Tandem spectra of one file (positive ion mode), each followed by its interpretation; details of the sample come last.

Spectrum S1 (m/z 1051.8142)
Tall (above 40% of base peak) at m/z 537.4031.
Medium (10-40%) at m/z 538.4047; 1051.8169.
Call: Composition C64H108N4NaO6+; not identified further. This ion alone may not settle the call. Much of the strong signal is not assigned to this ion. It comes off at 413 s.

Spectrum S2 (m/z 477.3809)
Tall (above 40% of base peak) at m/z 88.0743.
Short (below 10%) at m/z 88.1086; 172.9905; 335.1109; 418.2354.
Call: [M+Na]+ of C30H50N2O; a weak lead is tryptamine-C20:0, CCCCCCCCCCCCCCCCCCCC(=O)NCCc1c[nH]c2ccccc12 or something close to it. Likely class: Indoles and derivatives. This ion alone may not settle the call. It comes off at 395 s.
Assigned peaks: 88.0743: C4H10NO+

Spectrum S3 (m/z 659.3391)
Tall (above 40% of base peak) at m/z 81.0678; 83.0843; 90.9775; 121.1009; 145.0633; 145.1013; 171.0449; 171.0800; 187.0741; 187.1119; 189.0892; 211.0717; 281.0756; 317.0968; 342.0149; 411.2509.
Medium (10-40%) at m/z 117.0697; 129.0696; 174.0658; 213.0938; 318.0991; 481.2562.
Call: Small ions: 145.1013 C11H13+, 129.0696 C10H9+, 121.1009 C9H13+, 117.0697 C9H9+, 83.0843 C6H11+. No confident formula. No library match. It comes off at 291 s.

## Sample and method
Organism or sample type: Thapsia garganica
Preparation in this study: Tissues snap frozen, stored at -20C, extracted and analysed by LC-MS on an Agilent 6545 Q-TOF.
Title: Thapsia Chemical Defense
Repository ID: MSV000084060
